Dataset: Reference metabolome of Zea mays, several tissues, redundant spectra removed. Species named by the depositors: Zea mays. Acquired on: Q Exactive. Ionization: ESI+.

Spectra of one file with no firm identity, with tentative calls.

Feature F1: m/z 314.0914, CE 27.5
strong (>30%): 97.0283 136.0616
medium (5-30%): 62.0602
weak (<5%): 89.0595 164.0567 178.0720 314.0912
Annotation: [M+H]+ of C11H15N5O4S, probably 5'-Deoxy-5'-(methylsulfinyl)adenosine, C[S+]([O-])CC1OC(n2cnc3c(N)ncnc32)C(O)C1O. Likely class: 5'-deoxyribonucleosides.
Candidates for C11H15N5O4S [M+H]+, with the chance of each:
- 5'-Deoxy-5'-(methylsulfinyl)adenosine, C[S+]([O-])CC1OC(n2cnc3c(N)ncnc32)C(O)C1O 0.72
- none of these 0.28
Peaks:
- 62.0602: C2H8NO+
- 89.0595: C4H9O2+
- 97.0283: C5H5O2+
- 136.0616: C5H6N5+ protonated adenine
- 164.0567: C6H6N5O+
- 314.0912: precursor

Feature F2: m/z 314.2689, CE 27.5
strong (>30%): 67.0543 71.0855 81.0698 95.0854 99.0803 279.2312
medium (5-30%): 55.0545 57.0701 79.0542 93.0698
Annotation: Tentatively the lipid FA 18:2;O (C18H32O3, [M+NH4]+).
Peaks:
- 55.0545: C4H7+
- 57.0701: C4H9+
- 67.0543: C5H7+
- 71.0855: C5H11+
- 79.0542: C6H7+
- 81.0698: C6H9+
- 93.0698: C7H9+
- 95.0854: C7H11+
- 99.0803: C6H11O+
- 279.2312: C18H31O2+ (H2O + NH3 lost)

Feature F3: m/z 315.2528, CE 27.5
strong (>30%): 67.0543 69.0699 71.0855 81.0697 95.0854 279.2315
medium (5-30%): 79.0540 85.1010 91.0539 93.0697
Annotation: Likely formula C18H34O4 ([M+H]+, ion C18H35O4+). Likely class: Fatty Acyls.
Peaks:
- 67.0543: C5H7+
- 69.0699: C5H9+
- 71.0855: C5H11+
- 79.0540: C6H7+
- 81.0697: C6H9+
- 85.1010: C6H13+
- 91.0539: C7H7+
- 93.0697: C7H9+
- 95.0854: C7H11+
- 279.2315: C18H31O2+ (2 H2O lost)

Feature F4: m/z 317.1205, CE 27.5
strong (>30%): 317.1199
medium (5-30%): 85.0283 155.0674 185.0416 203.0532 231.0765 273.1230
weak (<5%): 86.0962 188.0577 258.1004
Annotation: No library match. No formula scored well. Precursor loses C6H10O5 to 155.0674. By mass alone: 86.0962 C5H12N+, 85.0283 C4H5O2+.

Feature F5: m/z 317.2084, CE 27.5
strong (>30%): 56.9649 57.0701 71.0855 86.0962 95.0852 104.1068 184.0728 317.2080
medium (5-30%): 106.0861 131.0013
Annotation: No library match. No formula scored well. By mass alone: 106.0861 C4H12NO2+, 104.1068 C5H14NO+, 95.0852 C7H11+, 86.0962 C5H12N+, 71.0855 C5H11+, 57.0701 C4H9+. Commonly read as 104.1068 (choline), though other structures fit.

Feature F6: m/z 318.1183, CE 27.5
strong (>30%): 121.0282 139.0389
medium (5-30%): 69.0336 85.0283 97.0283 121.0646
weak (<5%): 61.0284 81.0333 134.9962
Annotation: [M+NH4]+ of C13H16O8; a weak lead is Benzoic acid + 1O, O-Hex, O=C(O)c1ccc(OC2OC(CO)C(O)C(O)C2O)cc1 or something close to it. Likely class: Organooxygen compounds.
Candidates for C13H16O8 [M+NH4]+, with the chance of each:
- Benzoic acid + 1O, O-Hex, O=C(O)c1ccc(OC2OC(CO)C(O)C(O)C2O)cc1 0.14
- glucosyl salicylate, O=C(OC1OC(CO)C(O)C(O)C1O)c1ccccc1O 0.04
- 1-(4-Hydroxybenzoyl)glucose, O=C(OC1OC(CO)C(O)C(O)C1O)c1ccc(O)cc1 0.04
- none of these 0.78
Peaks:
- 69.0336: C4H5O+
- 81.0333: C5H5O+
- 85.0283: C4H5O2+
- 97.0283: C5H5O2+
- 121.0282: C7H5O2+
- 121.0646: C8H9O+
- 139.0389: C7H7O3+

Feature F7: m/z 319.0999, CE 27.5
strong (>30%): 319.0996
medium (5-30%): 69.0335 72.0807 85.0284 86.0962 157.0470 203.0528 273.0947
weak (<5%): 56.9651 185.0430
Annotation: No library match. No formula scored well. Precursor loses CH2O2 to 273.0947, C6H10O5 to 157.0470. By mass alone: 86.0962 C5H12N+, 85.0284 C4H5O2+, 72.0807 C4H10N+, 69.0335 C4H5O+. Commonly read as 86.0962 (leucine or isoleucine immonium), though other structures fit.

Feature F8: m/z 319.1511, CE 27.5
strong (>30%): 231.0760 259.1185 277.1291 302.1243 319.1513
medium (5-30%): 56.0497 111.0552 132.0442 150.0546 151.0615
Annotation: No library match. Tentative formulas, best first: C14H19N6O3+ 0.86. If right, neutral C14H18N6O3, [M+H]+. Under C14H19N6O3+: fragments: 302.1243 C14H16N5O3+, 277.1291 C13H17N4O3+, 259.1185 C13H15N4O2+, 231.0760 C12H11N2O3+, 151.0615 C6H7N4O+, 150.0546 C8H8NO2+, 132.0442 C8H6NO+, 111.0552 C5H7N2O+, 56.0497 C3H6N+. Precursor loses NH3 to 302.1243.

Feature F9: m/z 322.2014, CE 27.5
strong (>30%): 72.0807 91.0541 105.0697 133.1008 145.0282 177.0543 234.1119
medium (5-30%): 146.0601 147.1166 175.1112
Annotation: Best ion formula, uncertain: C18H28NO4+.
Peaks:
- 72.0807: C4H10N+
- 91.0541: C7H7+
- 105.0697: C8H9+
- 133.1008: C10H13+
- 145.0282: C9H5O2+
- 146.0601: C9H8NO+
- 147.1166: C11H15+
- 175.1112: C12H15O+
- 177.0543: C10H9O3+
- 234.1119: C13H16NO3+ (C5H12O lost)

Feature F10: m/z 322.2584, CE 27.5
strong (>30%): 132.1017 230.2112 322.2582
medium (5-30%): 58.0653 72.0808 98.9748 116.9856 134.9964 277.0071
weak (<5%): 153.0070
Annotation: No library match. Tentative formulas, best first: C16H36NO5+ 0.45. By mass alone: 132.1017 C6H14NO2+, 72.0808 C4H10N+, 58.0653 C3H8N+.

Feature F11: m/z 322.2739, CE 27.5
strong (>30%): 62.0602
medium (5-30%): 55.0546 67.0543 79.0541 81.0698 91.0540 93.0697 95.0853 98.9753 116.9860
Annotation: Tentatively the lipid NAE 18:3 (C20H35NO2, [M+H]+).
Peaks:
- 55.0546: C4H7+
- 62.0602: C2H8NO+
- 67.0543: C5H7+
- 79.0541: C6H7+
- 81.0698: C6H9+
- 91.0540: C7H7+
- 93.0697: C7H9+
- 95.0853: C7H11+

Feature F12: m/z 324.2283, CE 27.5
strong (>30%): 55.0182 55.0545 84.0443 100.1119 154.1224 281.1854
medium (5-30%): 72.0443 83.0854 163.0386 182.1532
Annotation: Best ion formula, uncertain: C17H30N3O3+.
Peaks:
- 55.0182: C3H3O+
- 55.0545: C4H7+
- 72.0443: C3H6NO+
- 83.0854: C6H11+
- 84.0443: C4H6NO+
- 100.1119: C6H14N+
- 154.1224: C9H16NO+
- 163.0386: C9H7O3+
- 182.1532: C11H20NO+
- 281.1854: C15H25N2O3+ (C2H5N lost)

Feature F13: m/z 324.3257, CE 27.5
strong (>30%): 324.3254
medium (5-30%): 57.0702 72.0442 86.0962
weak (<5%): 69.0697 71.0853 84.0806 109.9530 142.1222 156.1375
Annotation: [M+H]+ of C21H41NO; a weak lead is 1-piperidin-1-ylhexadecan-1-one, CCCCCCCCCCCCCCCC(=O)N1CCCCC1 or something close to it. Likely class: Piperidines.
Candidates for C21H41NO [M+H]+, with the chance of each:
- 1-piperidin-1-ylhexadecan-1-one, CCCCCCCCCCCCCCCC(=O)N1CCCCC1 0.65
- none of these 0.35
Peaks:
- 57.0702: C4H9+
- 69.0697: C5H9+
- 71.0853: C5H11+
- 72.0442: C3H6NO+
- 86.0962: C5H12N+
- 324.3254: precursor

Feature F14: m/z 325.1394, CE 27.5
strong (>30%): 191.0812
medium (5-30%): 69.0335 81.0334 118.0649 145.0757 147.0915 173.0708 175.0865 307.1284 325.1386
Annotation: [M+H]+ of C15H20N2O6, probably Quinoxalinedione + 2Methyl +, Cc1cc2[nH]c(=O)c(=O)n(CC(O)C(O)C(O)CO)c2cc1C. Likely class: Diazanaphthalenes.
Candidates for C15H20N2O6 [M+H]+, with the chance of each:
- Quinoxalinedione + 2Methyl +, Cc1cc2[nH]c(=O)c(=O)n(CC(O)C(O)C(O)CO)c2cc1C 0.74
- none of these 0.26
Peaks:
- 69.0335: C4H5O+
- 81.0334: C5H5O+
- 118.0649: C8H8N+
- 145.0757: C9H9N2+
- 147.0915: C9H11N2+
- 173.0708: C10H9N2O+
- 175.0865: C10H11N2O+
- 191.0812: C10H11N2O2+ (*n1c(=O)c(=O)[nH]c2cc(C)c(C)cc21)
- 307.1284: C15H19N2O5+ (H2O lost)
- 325.1386: precursor

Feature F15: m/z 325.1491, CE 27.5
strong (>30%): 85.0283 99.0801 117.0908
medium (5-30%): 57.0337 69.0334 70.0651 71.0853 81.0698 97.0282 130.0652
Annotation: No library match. No formula scored well. By mass alone: 130.0652 C9H8N+, 117.0908 C6H13O2+, 99.0801 C6H11O+, 97.0282 C5H5O2+, 85.0283 C4H5O2+, 81.0698 C6H9+, 71.0853 C5H11+, 70.0651 C4H8N+, 69.0334 C4H5O+, 57.0337 C3H5O+. Commonly read as 70.0651 (proline immonium), though other structures fit.

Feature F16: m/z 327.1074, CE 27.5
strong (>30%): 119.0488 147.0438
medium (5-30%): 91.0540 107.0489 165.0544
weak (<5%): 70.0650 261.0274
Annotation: Likely Coumaroyl Hexoside, O=C(C=Cc1ccc(O)cc1)OC1OC(CO)C(O)C(O)C1O or a close isomer (C15H18O8, [M+H]+). Likely class: Cinnamic acids and derivatives.
Candidates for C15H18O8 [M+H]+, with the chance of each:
- Coumaroyl Hexoside, O=C(C=Cc1ccc(O)cc1)OC1OC(CO)C(O)C(O)C1O 0.32
- O=C(O)C=Cc1ccc(OC2OC(CO)C(O)C(O)C2O)cc1 0.07
- O=C(C=Cc1ccccc1O)OC1OC(CO)C(O)C(O)C1O 0.04
- O=C(C=Cc1ccc(O)cc1)OCC1OC(O)C(O)C(O)C1O 0.03
- O=c1ccc2c(o1)CC(OC1OC(CO)C(O)C(O)C1O)C=C2 0.03
- none of these 0.51
Peaks:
- 91.0540: C7H7+
- 107.0489: C7H7O+
- 119.0488: C8H7O+
- 147.0438: C9H7O2+
- 165.0544: C9H9O3+

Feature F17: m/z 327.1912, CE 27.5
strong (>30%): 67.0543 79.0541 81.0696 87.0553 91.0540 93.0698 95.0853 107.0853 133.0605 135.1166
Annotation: Best ion formula, uncertain: C16H27N2O5+.
Peaks:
- 67.0543: C5H7+
- 79.0541: C6H7+
- 81.0696: C6H9+
- 87.0553: C3H7N2O+
- 91.0540: C7H7+
- 93.0698: C7H9+
- 95.0853: C7H11+
- 107.0853: C8H11+
- 133.0605: C4H9N2O3+
- 135.1166: C10H15+

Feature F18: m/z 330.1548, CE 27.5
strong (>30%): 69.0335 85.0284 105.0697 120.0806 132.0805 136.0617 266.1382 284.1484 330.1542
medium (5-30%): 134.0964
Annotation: [M+H]+ of C15H23NO7, probably 2-(2,3,4,5,6-pentahydroxyhexylamino)-3-phenylpropanoic acid, O=C(O)C(Cc1ccccc1)NCC(O)C(O)C(O)C(O)CO.
Candidates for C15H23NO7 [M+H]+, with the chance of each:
- 2-(2,3,4,5,6-pentahydroxyhexylamino)-3-phenylpropanoic acid, O=C(O)C(Cc1ccccc1)NCC(O)C(O)C(O)C(O)CO 0.71
- none of these 0.29
Peaks:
- 69.0335: C4H5O+
- 85.0284: C4H5O2+
- 105.0697: C8H9+
- 120.0806: C8H10N+ phenylalanine immonium
- 132.0805: C9H10N+
- 134.0964: C9H12N+
- 266.1382: C14H20NO4+ (CH2O2 + H2O lost)
- 284.1484: C14H22NO5+ (CH2O2 lost)
- 330.1542: precursor

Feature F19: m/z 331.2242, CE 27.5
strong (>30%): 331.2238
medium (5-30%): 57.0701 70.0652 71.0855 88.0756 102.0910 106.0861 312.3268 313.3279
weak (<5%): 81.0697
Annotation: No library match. No formula scored well. By mass alone: 106.0861 C4H12NO2+, 102.0910 C5H12NO+, 88.0756 C4H10NO+, 81.0697 C6H9+, 71.0855 C5H11+, 70.0652 C4H8N+, 57.0701 C4H9+. Commonly read as 70.0652 (proline immonium), though other structures fit.

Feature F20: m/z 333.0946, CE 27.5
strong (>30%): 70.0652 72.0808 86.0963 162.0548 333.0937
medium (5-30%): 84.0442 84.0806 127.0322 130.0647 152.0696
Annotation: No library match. No formula scored well. By mass alone: 130.0647 C9H8N+, 86.0963 C5H12N+, 84.0806 C5H10N+, 84.0442 C4H6NO+, 72.0808 C4H10N+, 70.0652 C4H8N+. Commonly read as 130.0647 (indole methylene), 86.0963 (leucine or isoleucine immonium), 84.0806 (lysine or pipecolate immonium), though other structures fit.

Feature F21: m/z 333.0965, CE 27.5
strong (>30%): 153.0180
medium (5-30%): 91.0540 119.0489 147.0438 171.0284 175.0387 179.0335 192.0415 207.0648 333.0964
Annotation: [M+H]+ of C17H16O7; a weak lead is COc1cc(C2CC(=O)c3c(O)cc(O)cc3O2)cc(OC)c1O or something close to it.
Candidates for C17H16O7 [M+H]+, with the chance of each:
- COc1cc(C2CC(=O)c3c(O)cc(O)cc3O2)cc(OC)c1O 0.41
- COc1cc(C2CC(=O)c3c(O)cc(O)cc3O2)cc(O)c1OC 0.19
- none of these 0.40
Peaks:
- 91.0540: C7H7+
- 119.0489: C8H7O+
- 147.0438: C9H7O2+
- 153.0180: C7H5O4+
- 171.0284: C7H7O5+
- 175.0387: C10H7O3+
- 179.0335: C9H7O4+
- 207.0648: C11H11O4+
- 333.0964: precursor

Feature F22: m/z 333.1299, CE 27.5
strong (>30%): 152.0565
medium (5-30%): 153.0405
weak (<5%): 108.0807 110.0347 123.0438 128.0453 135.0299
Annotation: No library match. Tentative formulas, best first: C14H25N2O3S2+ 0.40.

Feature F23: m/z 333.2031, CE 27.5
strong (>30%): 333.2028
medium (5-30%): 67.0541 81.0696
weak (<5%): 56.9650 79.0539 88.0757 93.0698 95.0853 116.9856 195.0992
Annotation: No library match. No formula scored well. By mass alone: 95.0853 C7H11+, 93.0698 C7H9+, 88.0757 C4H10NO+, 81.0696 C6H9+, 79.0539 C6H7+, 67.0541 C5H7+.

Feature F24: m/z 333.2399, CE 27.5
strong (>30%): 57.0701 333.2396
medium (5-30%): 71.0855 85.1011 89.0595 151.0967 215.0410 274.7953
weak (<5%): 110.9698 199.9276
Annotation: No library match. Tentative formulas, best first: C19H34NaO3+ 0.14. By mass alone: 151.0967 C6H15O4+, 89.0595 C4H9O2+, 85.1011 C6H13+, 71.0855 C5H11+, 57.0701 C4H9+. Commonly read as 89.0595 (polyethylene glycol unit), though other structures fit.

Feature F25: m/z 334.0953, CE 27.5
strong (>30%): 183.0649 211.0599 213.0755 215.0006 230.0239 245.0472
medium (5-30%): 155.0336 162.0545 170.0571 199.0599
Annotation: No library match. Tentative formulas, best first: C13H20NO7S+ 0.88. Under C13H20NO7S+: assigned ions: 245.0472 C10H13O5S+, 215.0006 C8H7O5S+, 213.0755 C10H13O5+, 211.0599 C10H11O5+, 199.0599 C9H11O5+, 183.0649 C9H11O4+, 162.0545 C9H8NO2+, 155.0336 C7H7O4+.

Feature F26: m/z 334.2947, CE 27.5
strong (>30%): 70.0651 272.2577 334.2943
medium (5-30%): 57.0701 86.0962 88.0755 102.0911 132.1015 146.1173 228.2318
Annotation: [M+H]+ of C18H39NO4; a weak lead is 2-[2-[decyl-[2-(2-hydroxyethoxy)ethyl]amino]ethoxy]ethanol, CCCCCCCCCCN(CCOCCO)CCOCCO or something close to it. Likely class: Organonitrogen compounds.
Candidates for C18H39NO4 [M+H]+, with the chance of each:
- 2-[2-[decyl-[2-(2-hydroxyethoxy)ethyl]amino]ethoxy]ethanol, CCCCCCCCCCN(CCOCCO)CCOCCO 0.62
- none of these 0.38
Peaks:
- 57.0701: C4H9+
- 70.0651: C4H8N+
- 86.0962: C5H12N+
- 88.0755: C4H10NO+
- 102.0911: C5H12NO+
- 132.1015: C6H14NO2+
- 146.1173: C7H16NO2+
- 228.2318: C14H30NO+
- 272.2577: C16H34NO2+ (C2H6O2 lost)
- 334.2943: precursor

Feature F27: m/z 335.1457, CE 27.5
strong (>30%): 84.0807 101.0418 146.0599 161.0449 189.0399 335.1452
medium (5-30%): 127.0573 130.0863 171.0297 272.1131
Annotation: Tentatively Lipoyllysine, NC(CCCCNC(=O)CCCCC1CCSS1)C(=O)O (C14H26N2O3S2, [M+H]+). Likely class: Dithiolanes.
Candidates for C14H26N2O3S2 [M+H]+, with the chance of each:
- Lipoyllysine, NC(CCCCNC(=O)CCCCC1CCSS1)C(=O)O 0.70
- 6-amino-2-[5-(dithiolan-3-yl)pentanoylamino]hexanoic acid, NCCCCC(NC(=O)CCCCC1CCSS1)C(=O)O 0.04
- none of these 0.26
Peaks:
- 84.0807: C5H10N+
- 101.0418: C5H9S+
- 127.0573: C7H11S+
- 130.0863: C6H12NO2+
- 146.0599: C9H8NO+
- 161.0449: C7H13S2+
- 171.0297: C8H11S2+
- 189.0399: C8H13OS2+
- 272.1131: C13H22NOS2+ (CH5NO2 lost)
- 335.1452: precursor

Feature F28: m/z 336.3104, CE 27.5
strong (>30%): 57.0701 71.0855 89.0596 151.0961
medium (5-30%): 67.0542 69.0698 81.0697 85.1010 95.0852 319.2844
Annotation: Likely Triethylene Glycol Monododecyl Ether, CCCCCCCCCCCCOCCOCCOCCO or a close isomer (C18H38O4, [M+NH4]+). Likely class: Organooxygen compounds.
Candidates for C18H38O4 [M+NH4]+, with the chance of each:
- Triethylene Glycol Monododecyl Ether, CCCCCCCCCCCCOCCOCCOCCO 0.77
- 2-[2-[2-(10-methylundecoxy)ethoxy]ethoxy]ethanol, CC(C)CCCCCCCCCOCCOCCOCCO 0.03
- none of these 0.20
Peaks:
- 57.0701: C4H9+
- 67.0542: C5H7+
- 69.0698: C5H9+
- 71.0855: C5H11+
- 81.0697: C6H9+
- 85.1010: C6H13+
- 95.0852: C7H11+
- 151.0961: C6H15O4+
- 319.2844: C18H39O4+ (NH3 lost)

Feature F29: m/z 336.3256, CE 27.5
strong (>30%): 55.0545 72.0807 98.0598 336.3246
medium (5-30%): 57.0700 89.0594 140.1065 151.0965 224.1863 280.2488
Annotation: Likely formula C22H41NO ([M+H]+, ion C22H42NO+). Likely class: Pyrrolidines.
Peaks:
- 55.0545: C4H7+
- 57.0700: C4H9+
- 72.0807: C4H10N+
- 98.0598: C5H8NO+
- 140.1065: C8H14NO+
- 336.3246: precursor

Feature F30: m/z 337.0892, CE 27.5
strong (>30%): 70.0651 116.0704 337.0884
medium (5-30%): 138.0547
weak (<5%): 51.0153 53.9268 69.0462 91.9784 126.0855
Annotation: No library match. No formula scored well. By mass alone: 138.0547 C7H8NO2+, 116.0704 C5H10NO2+, 70.0651 C4H8N+. Commonly read as 70.0651 (proline immonium), though other structures fit.

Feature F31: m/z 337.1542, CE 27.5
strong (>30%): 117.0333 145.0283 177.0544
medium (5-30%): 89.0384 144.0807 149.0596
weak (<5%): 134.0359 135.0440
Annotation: [M+H]+ of C20H20N2O3, probably COc1cc(C=CC(=O)NCCc2c[nH]c3ccccc23)ccc1O.
Candidates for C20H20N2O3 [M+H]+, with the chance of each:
- COc1cc(C=CC(=O)NCCc2c[nH]c3ccccc23)ccc1O 0.76
- none of these 0.24
Peaks:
- 89.0384: C7H5+
- 117.0333: C8H5O+
- 144.0807: C10H10N+ (*CCc1c[nH]c2ccccc12)
- 145.0283: C9H5O2+
- 149.0596: C9H9O2+ (*C=Cc1ccc(O)c(OC)c1)
- 177.0544: C10H9O3+ feruloyl acylium

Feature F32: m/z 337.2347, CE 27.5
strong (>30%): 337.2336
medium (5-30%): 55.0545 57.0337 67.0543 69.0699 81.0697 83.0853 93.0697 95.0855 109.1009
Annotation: Best ion formula, uncertain: C18H34NaO4+.
Peaks:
- 55.0545: C4H7+
- 57.0337: C3H5O+
- 67.0543: C5H7+
- 69.0699: C5H9+
- 81.0697: C6H9+
- 83.0853: C6H11+
- 93.0697: C7H9+
- 95.0855: C7H11+
- 109.1009: C8H13+
- 337.2336: precursor

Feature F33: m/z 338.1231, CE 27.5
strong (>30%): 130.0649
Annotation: [M+H]+ of C16H19NO7; a weak lead is 1-DL-(Indole-3-acetyl)-myo-inositol, O=C(Cc1c[nH]c2ccccc12)OC1C(O)C(O)C(O)C(O)C1O or something close to it. Likely class: Indoles and derivatives.
Candidates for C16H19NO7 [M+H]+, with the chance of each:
- 1-DL-(Indole-3-acetyl)-myo-inositol, O=C(Cc1c[nH]c2ccccc12)OC1C(O)C(O)C(O)C(O)C1O 0.26
- Iaa-glucose, O=C(Cc1c[nH]c2ccccc12)OC1OC(CO)C(O)C(O)C1O 0.15
- none of these 0.59
Peaks:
- 130.0649: C9H8N+

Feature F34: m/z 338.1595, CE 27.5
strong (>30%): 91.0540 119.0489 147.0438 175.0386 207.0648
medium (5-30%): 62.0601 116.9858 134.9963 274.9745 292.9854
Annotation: Likely formula C17H23NO6 ([M+H]+, ion C17H24NO6+).
Candidates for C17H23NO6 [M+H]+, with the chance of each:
- COc1cc(C=CC(=O)NC(CC(C)C)C(=O)O)cc(OC)c1O (in silico) 0.06
- CCC(C)C(NC(=O)C=Cc1cc(OC)c(O)c(OC)c1)C(=O)O (in silico) 0.05
- none of these 0.89
Peaks:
- 62.0601: C2H8NO+
- 91.0540: C7H7+
- 119.0489: C8H7O+
- 147.0438: C9H7O2+
- 175.0386: C10H7O3+
- 207.0648: C11H11O4+
